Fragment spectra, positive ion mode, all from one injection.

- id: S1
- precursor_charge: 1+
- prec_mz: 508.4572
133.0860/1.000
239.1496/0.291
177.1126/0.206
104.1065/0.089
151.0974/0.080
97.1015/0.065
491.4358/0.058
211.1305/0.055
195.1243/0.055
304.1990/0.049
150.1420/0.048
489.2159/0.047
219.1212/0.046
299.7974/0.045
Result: Tentatively 2-[2-[2-[2-(2-octadecoxyethoxy)ethoxy]ethoxy]ethoxy]ethanol, CCCCCCCCCCCCCCCCCCOCCOCCOCCOCCOCCO or a related isomer (C28H58O6, [M+NH4]+). Likely class: Organooxygen compounds. (p = 0.52). Elutes at 36.0 min.
Possible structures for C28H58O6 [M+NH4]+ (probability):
- 2-[2-[2-[2-(2-octadecoxyethoxy)ethoxy]ethoxy]ethoxy]ethanol, CCCCCCCCCCCCCCCCCCOCCOCCOCCOCCOCCO, p=36%
- CCCCCCCCCCCCCCCCCCC(O)COCCOCCOCCOCCO, p=3%
- none of these, p=61%
Annotated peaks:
- 97.1015 = C7H13+
- 151.0974 = C6H15O4+
- 239.1496 = C10H23O6+

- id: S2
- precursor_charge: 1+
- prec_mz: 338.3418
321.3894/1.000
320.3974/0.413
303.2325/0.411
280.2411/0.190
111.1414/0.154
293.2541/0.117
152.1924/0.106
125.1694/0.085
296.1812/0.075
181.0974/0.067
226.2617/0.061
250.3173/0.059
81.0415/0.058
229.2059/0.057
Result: Composition C22H44NO+; not identified further. A better scan would help confirm this. Some main peaks are unassigned, so the spectrum may be mixed. Elutes at 36.0 min.

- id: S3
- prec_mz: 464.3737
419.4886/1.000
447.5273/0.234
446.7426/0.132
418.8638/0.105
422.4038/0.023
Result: Ion formula probably C28H50NO4+. Some main peaks are unassigned, so the spectrum may be mixed. Elutes at 36.9 min.

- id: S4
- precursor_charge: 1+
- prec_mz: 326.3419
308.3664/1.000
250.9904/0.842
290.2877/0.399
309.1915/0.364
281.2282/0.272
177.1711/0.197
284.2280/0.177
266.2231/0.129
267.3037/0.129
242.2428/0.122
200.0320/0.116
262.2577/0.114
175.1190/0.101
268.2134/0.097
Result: No annotation. Elutes at 37.0 min.

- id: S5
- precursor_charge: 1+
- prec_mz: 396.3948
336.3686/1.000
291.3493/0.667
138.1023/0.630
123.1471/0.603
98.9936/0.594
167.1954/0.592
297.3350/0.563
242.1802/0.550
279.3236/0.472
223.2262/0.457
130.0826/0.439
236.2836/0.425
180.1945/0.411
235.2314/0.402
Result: Low-mass fragments fit 138.1023 C7H12N3+. Elutes at 37.2 min.

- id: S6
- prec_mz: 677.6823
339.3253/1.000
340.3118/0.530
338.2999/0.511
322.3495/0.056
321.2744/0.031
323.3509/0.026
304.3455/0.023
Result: Ion formula probably C44H87N2O2+. The selected precursor is its M+2 isotope peak. (p = 0.62). Elutes at 37.3 min.

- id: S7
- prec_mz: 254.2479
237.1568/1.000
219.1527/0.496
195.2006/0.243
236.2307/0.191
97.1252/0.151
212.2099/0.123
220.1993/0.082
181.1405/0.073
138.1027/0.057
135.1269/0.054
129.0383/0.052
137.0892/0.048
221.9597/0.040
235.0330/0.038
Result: Composition C16H32NO+; not identified further. A better scan would help confirm this. Some main peaks are unassigned, so the spectrum may be mixed. Elutes at 37.6 min.

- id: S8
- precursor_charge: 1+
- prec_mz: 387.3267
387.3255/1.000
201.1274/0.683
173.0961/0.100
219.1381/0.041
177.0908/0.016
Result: Ion formula probably C26H43O2+. (p = 0.64). Elutes at 38.2 min.
Annotated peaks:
- 173.0961 = C12H13O+
- 201.1274 = C14H17O+
- 219.1381 = C14H19O2+
- 387.3255 = C26H43O2+ (precursor)

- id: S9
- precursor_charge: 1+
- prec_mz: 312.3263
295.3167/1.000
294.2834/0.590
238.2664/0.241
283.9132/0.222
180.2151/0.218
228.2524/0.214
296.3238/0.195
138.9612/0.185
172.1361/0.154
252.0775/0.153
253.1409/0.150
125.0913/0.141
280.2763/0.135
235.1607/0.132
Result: Ion formula probably C20H42NO+. Elutes at 38.3 min.

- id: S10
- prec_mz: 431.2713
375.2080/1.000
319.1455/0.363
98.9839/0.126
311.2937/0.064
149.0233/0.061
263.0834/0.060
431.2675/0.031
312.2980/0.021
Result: Ranked ion formulas (unconfirmed): C26H40O3P+, score 0.21. Precursor loses C4H8 to 375.2080. Elutes at 39.9 min.

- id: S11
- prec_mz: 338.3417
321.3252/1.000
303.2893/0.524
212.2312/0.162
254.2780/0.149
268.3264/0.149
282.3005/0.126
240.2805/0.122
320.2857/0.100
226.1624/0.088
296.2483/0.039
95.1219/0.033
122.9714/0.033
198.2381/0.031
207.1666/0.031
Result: Composition C22H44NO+; not identified further. A better scan would help confirm this. Some main peaks are unassigned, so the spectrum may be mixed. Elutes at 41.2 min.

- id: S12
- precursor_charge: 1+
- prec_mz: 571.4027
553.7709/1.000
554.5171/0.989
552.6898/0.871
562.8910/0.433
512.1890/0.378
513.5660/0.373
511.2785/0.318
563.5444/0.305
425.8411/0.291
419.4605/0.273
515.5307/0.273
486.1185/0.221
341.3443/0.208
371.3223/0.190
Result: Ion formula probably C35H56ClN2O2+. A better scan would help confirm this. Some main peaks are unassigned, so the spectrum may be mixed. Elutes at 41.2 min.

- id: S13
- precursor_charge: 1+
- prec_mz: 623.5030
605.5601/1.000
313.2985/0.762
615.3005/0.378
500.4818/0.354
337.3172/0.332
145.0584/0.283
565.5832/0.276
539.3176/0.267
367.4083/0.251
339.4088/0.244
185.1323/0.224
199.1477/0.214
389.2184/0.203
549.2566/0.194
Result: Ion formula probably C41H67O4+. Some main peaks are unassigned, so the spectrum may be mixed. Elutes at 41.3 min.

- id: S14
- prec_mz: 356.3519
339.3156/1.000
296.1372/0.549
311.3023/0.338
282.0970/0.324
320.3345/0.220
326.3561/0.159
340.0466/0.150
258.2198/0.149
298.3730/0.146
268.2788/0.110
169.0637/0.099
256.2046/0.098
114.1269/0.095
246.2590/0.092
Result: Ion formula probably C22H46NO2+. Some main peaks are unassigned, so the spectrum may be mixed. Elutes at 41.4 min.

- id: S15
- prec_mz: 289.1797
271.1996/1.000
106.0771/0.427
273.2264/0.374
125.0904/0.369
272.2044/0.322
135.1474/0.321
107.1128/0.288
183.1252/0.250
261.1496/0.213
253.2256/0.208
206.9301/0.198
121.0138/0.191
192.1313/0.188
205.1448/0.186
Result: Ion formula probably C18H25O3+. Another ion of the same compound would help confirm this. Some main peaks are unassigned, so the spectrum may be mixed. Elutes at 44.4 min.

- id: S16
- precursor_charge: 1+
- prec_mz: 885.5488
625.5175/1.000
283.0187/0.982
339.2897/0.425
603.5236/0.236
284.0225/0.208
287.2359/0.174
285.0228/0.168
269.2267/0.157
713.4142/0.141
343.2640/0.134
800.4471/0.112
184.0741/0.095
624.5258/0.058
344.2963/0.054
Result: Ion formula probably C47H82O13P+. (p = 0.67). Elutes at 44.5 min.
Annotated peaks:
- 269.2267 = C20H29+
- 287.2359 = C20H31O+
- 339.2897 = C21H39O3+
- 343.2640 = C23H35O2+
- 800.4471 = C41H69O13P+•

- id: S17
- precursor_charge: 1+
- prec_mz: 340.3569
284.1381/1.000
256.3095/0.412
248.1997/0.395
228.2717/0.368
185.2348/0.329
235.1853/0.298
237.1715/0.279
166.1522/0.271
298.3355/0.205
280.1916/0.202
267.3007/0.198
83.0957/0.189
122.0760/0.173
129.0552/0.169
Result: Low-mass fragments fit 129.0552 C6H9O3+. Elutes at 44.5 min.

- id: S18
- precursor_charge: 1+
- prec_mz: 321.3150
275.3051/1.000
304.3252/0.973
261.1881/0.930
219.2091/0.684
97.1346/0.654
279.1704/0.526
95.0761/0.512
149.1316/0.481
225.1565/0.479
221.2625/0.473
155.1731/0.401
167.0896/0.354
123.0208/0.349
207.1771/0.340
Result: Composition C22H41O+; not identified further. A better scan would help confirm this. Some main peaks are unassigned, so the spectrum may be mixed. Elutes at 44.8 min.

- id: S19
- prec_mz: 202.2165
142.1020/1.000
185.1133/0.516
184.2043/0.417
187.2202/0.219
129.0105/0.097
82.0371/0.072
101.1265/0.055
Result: Ion formula probably C12H28NO+. Some main peaks are unassigned, so the spectrum may be mixed. Elutes at 45.0 min.

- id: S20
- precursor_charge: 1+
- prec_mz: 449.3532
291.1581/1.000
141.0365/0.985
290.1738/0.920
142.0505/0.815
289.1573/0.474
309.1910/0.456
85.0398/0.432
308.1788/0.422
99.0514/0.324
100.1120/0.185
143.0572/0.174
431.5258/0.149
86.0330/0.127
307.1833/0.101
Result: Low-mass fragments fit 142.0505 C6H8NO3+, 100.1120 C6H14N+, 85.0398 C3H5N2O+. Elutes at 45.2 min.

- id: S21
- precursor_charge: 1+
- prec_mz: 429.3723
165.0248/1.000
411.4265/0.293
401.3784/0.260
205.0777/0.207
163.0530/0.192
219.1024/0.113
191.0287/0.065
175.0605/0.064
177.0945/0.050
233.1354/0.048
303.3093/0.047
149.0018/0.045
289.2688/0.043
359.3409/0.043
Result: Composition C29H49O2+; not identified further. A better scan would help confirm this. Some main peaks are unassigned, so the spectrum may be mixed. Elutes at 45.9 min.

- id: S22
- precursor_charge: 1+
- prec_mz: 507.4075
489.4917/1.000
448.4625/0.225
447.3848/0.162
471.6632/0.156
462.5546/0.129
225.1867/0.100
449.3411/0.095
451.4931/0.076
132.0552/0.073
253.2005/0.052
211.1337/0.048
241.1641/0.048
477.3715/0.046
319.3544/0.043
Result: Precursor loses C2H4O2 to 447.3848. Low-mass fragments fit 132.0552 C7H6N3+. Elutes at 46.1 min.

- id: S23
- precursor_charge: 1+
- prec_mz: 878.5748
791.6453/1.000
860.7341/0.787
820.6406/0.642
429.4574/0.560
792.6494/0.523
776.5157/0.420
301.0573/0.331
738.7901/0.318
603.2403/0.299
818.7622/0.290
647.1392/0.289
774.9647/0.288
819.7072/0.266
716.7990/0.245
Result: Ion formula probably C45H85NO13P+. Some main peaks are unassigned, so the spectrum may be mixed. Elutes at 47.8 min.

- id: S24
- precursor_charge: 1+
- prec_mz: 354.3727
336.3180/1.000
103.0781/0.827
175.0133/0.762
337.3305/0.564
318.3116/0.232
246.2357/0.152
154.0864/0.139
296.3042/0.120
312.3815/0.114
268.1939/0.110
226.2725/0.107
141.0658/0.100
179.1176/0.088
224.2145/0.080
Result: Low-mass fragments fit 154.0864 C8H12NO2+, 141.0658 C6H9N2O2+. Elutes at 48.8 min.

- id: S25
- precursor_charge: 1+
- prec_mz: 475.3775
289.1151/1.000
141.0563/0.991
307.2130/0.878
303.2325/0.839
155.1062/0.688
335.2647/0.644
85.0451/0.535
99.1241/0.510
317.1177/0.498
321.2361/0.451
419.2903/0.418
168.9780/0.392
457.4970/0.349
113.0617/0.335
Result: Composition C30H51O4+; not identified further. A better scan would help confirm this. Some main peaks are unassigned, so the spectrum may be mixed. Elutes at 50.1 min.

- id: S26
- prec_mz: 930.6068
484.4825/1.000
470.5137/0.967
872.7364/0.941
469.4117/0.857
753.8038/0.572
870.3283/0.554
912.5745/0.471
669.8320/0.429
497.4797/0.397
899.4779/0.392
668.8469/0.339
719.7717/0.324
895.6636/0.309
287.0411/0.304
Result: Ion formula probably C49H89NO13P+. Some main peaks are unassigned, so the spectrum may be mixed. Elutes at 51.1 min.

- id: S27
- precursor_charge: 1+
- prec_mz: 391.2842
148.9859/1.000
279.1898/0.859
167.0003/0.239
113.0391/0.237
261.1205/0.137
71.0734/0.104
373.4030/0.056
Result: Ion formula probably C24H39O4+. Some main peaks are unassigned, so the spectrum may be mixed. Elutes at 51.6 min.

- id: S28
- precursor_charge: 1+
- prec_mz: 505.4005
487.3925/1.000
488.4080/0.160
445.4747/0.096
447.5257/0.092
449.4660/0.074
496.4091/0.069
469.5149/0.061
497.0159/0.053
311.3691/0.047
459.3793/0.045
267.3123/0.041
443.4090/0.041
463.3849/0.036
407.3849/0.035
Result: Ion formula probably C30H53N2O4+. A better scan would help confirm this. Elutes at 51.6 min.

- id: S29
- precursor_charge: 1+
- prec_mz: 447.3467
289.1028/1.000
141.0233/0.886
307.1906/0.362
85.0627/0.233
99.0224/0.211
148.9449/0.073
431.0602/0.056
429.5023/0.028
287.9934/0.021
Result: Ion formula probably C28H47O4+. Some main peaks are unassigned, so the spectrum may be mixed. Elutes at 51.8 min.

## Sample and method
Species: Homo sapiens
Mass spectrometer: LTQ Orbitrap Velos
Method: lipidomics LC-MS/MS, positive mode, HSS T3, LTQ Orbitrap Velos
Treatment: icMERS-CoV infection
Time: 36 h
Material: primary lung fibroblasts
Project: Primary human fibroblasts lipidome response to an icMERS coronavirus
